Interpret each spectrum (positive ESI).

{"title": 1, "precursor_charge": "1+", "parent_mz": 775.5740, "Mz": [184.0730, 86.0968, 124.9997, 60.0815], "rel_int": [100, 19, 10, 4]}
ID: Likely formula C45H79N2O6P ([M+H]+, ion C45H80N2O6P+). Eluted at 10.8 min.
Assigned peaks: 60.0815 C3H10N+; 86.0968 C5H12N+; 124.9997 C2H6O4P+; 184.0730 C5H15NO4P+

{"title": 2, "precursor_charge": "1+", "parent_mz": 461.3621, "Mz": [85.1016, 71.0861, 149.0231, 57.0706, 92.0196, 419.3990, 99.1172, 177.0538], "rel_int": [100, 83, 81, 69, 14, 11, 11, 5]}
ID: Tentatively CC(C)CCCCCCCCOC(=O)c1ccccc1C(=O)OCCCCCCCC(C)C or a related isomer (C29H48O4, [M+H]+). Class: Benzene and substituted derivatives. Eluted at 10.8 min.
Chance of each structure for C29H48O4 [M+H]+: CC(C)CCCCCCCCOC(=O)c1ccccc1C(=O)OCCCCCCCC(C)C, p=0.16; 1-O-decyl 2-O-undecyl benzene-1,2-dicarboxylate, CCCCCCCCCCCOC(=O)c1ccccc1C(=O)OCCCCCCCCCC, p=0.08; CC(C)CCCCCCCCCCOC(=O)c1ccccc1C(=O)OCCCCCC(C)C, p=0.05; 1-O-decyl 2-O-(9-methyldecyl) benzene-1,2-dicarboxylate, CCCCCCCCCCOC(=O)c1ccccc1C(=O)OCCCCCCCCC(C)C, p=0.04; 2-O-(8-methylnonyl) 1-O-undecyl benzene-1,2-dicarboxylate, CCCCCCCCCCCOC(=O)c1ccccc1C(=O)OCCCCCCCC(C)C, p=0.03; not listed, p=0.64
Assigned peaks: 57.0706 C4H9+; 71.0861 C5H11+; 85.1016 C6H13+; 99.1172 C7H15+; 149.0231 C8H5O3+

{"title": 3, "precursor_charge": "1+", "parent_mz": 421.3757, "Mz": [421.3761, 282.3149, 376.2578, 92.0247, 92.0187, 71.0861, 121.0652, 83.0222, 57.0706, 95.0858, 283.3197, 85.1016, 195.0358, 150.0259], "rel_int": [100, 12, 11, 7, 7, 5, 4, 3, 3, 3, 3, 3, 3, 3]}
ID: Fragments with one fitting formula: 121.0652 C8H9O+, 95.0858 C7H11+, 92.0247 C4H2N3+, 85.1016 C6H13+, 71.0861 C5H11+. Eluted at 10.9 min.

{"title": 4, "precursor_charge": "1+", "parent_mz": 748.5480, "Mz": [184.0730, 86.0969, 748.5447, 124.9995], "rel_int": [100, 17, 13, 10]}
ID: Probably PC 32:1;O, C40H78NO9P, as [M+H]+. Eluted at 10.9 min.
Assigned peaks: 86.0969 C5H12N+; 124.9995 C2H6O4P+; 184.0730 C5H15NO4P+; 748.5447 precursor

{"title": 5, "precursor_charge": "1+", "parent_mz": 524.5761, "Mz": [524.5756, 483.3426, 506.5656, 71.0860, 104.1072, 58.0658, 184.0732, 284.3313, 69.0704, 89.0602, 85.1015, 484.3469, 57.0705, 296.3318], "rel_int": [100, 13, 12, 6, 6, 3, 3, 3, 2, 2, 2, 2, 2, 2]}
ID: Likely formula C35H73NO ([M+H]+, ion C35H74NO+). A better scan would help confirm this. Eluted at 10.9 min.
Chance of each structure for C35H73NO [M+H]+: 18-(heptadecylamino)octadecan-7-ol, CCCCCCCCCCCCCCCCCNCCCCCCCCCCCC(O)CCCCCC, p=0.06; CCCCCCCCCCCCCCCCCNCC(O)CCCCCCCCCCCCCCCC (in silico), p=0.06; not listed, p=0.88
Assigned peaks: 57.0705 C4H9+; 58.0658 C3H8N+; 69.0704 C5H9+; 71.0860 C5H11+; 85.1015 C6H13+; 104.1072 C5H14NO+; 284.3313 C19H42N+; 296.3318 C20H42N+; 506.5656 C35H72N+ (H2O lost); 524.5756 precursor

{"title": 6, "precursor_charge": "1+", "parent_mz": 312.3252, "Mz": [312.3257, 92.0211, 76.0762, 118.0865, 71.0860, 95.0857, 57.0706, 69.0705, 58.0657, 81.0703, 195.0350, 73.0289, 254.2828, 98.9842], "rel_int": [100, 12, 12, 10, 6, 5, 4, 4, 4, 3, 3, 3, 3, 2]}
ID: Best ion formula, uncertain: C20H42NO+. Eluted at 10.9 min.
Assigned peaks: 57.0706 C4H9+; 58.0657 C3H8N+; 69.0705 C5H9+; 71.0860 C5H11+; 76.0762 C3H10NO+; 81.0703 C6H9+; 95.0857 C7H11+; 312.3257 precursor

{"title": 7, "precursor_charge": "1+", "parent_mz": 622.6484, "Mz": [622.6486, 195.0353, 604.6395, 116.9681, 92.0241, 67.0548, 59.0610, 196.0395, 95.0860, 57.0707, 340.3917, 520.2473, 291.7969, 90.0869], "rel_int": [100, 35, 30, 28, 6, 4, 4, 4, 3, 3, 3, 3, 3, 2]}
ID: Best ion formula, uncertain: C41H84NO2+. Eluted at 10.9 min.

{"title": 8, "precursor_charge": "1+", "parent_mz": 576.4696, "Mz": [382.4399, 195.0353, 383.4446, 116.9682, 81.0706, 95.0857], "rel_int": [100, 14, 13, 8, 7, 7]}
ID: Fragments with one fitting formula: 95.0857 C7H11+, 81.0706 C6H9+. Eluted at 10.9 min.

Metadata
Organism: Homo sapiens
Instrument: Q-Exactive MS
Study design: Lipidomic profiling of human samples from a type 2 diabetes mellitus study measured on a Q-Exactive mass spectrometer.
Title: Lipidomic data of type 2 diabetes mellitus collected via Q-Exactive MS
Keywords: metabolomics
